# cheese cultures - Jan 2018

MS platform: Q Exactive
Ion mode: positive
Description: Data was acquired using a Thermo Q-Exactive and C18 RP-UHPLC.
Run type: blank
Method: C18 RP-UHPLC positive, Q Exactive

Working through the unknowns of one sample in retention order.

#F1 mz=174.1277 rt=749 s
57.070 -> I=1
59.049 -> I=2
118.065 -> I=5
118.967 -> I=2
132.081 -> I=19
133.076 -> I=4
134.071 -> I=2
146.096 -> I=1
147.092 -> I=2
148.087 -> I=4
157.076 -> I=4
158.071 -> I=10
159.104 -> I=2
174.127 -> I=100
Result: C12H16N+; most likely C12H15N as [M+H]+. No structure assigned.

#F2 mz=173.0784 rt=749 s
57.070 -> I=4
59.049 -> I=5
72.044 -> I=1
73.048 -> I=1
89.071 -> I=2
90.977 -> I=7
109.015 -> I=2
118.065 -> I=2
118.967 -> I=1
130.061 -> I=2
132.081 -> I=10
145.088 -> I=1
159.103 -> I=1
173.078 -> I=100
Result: Best ion formula, uncertain: C6H14NaO4+.

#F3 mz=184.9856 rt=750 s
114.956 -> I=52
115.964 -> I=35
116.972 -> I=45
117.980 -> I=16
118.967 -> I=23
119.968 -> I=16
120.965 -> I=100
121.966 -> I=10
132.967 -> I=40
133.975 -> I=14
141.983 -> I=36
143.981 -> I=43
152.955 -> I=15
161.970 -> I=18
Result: Reads as inorganic or metal-containing ion. Estimated probability 0.80.

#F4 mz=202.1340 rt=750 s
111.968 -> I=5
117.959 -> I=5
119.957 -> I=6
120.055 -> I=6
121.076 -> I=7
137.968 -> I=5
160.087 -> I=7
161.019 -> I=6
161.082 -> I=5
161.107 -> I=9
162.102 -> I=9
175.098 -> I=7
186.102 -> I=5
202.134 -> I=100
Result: Ion formula C12H16N3+; adduct and structure open. This scan alone may not settle the call. Estimated probability 0.95.
Peak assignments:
  120.055 C6H6N3+ (loss of C6H10)
  121.076 C7H9N2+ (loss of C5H7N)
  160.087 C9H10N3+ (loss of C3H6)
  161.107 C10H13N2+ (loss of C2H3N)
  162.102 C9H12N3+ (loss of C3H4)
  186.102 C11H12N3+ (loss of CH4)
  202.134 precursor

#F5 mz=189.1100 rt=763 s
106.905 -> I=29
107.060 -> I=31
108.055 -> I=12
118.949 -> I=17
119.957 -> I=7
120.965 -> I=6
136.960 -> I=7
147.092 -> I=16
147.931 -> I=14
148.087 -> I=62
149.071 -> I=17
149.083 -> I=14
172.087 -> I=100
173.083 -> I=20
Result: Unknown.

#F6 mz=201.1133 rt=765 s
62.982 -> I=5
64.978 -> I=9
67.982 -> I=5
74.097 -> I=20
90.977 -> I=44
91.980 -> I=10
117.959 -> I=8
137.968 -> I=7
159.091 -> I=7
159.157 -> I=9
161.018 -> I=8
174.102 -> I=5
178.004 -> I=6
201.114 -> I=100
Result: Mass differences fit HCN to 174.102.

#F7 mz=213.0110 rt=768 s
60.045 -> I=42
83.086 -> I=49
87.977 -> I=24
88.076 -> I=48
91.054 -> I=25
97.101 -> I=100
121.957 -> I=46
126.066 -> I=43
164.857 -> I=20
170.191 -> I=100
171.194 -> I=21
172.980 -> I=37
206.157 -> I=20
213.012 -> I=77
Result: No confident match or formula.

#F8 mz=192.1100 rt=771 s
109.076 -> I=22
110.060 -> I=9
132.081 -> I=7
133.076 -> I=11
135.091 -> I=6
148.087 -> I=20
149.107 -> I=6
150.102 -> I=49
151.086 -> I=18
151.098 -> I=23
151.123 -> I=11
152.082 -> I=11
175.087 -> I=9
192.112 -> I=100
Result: Unknown.

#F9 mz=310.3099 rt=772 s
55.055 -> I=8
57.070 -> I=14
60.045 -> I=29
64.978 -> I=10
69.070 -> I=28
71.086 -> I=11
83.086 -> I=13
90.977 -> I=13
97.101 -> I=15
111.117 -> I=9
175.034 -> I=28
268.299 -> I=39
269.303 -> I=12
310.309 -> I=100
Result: C20H40NO+; most likely C20H39NO as [M+H]+. No structure assigned. Estimated probability 0.85.
Ranked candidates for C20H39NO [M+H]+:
  N-[(Z)-octadec-9-enyl]acetamide, CCCCCCCCC=CCCCCCCCCNC(C)=O: 0.34
  not listed: 0.66
Peak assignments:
  55.055 C4H7+
  57.070 C4H9+
  60.045 C2H6NO+
  69.070 C5H9+
  71.086 C5H11+
  83.086 C6H11+
  97.101 C7H13+
  111.117 C8H15+
  268.299 C18H38N+ (loss of C2H2O)
  310.309 precursor

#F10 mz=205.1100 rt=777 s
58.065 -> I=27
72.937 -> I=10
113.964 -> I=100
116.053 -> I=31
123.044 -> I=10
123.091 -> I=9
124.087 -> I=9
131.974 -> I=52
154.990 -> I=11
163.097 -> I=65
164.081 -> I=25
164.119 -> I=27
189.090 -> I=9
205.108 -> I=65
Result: Not annotated.

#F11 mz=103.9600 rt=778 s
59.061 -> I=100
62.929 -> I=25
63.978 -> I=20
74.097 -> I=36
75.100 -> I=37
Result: Not annotated.

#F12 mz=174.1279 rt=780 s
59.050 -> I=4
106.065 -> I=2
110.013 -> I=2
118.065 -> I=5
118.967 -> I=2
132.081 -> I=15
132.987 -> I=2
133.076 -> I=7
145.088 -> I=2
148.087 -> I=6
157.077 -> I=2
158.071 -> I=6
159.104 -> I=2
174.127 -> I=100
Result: C12H16N+; most likely C12H15N as [M+H]+. No structure assigned.

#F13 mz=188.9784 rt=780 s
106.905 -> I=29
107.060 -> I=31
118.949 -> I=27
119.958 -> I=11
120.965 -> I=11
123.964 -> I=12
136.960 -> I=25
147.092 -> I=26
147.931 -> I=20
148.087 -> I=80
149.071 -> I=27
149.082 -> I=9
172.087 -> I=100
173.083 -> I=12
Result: No confident match or formula.

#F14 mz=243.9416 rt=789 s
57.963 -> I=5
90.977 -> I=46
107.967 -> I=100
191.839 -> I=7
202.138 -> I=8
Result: Reads as inorganic or metal-containing ion. Estimated probability 0.65.

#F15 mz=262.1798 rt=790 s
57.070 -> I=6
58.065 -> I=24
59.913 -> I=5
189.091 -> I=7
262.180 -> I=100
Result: Ion formula C16H24NO2+; adduct and structure open. Estimated probability 0.98.
Ranked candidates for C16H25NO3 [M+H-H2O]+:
  Axomadol, COc1cccc(C2(O)CC(O)CCC2CN(C)C)c1: 0.30
  not listed: 0.70
Peak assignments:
  57.070 C4H9+
  58.065 C3H8N+
  189.091 C12H13O2+ (loss of C4H11N)
  262.180 precursor
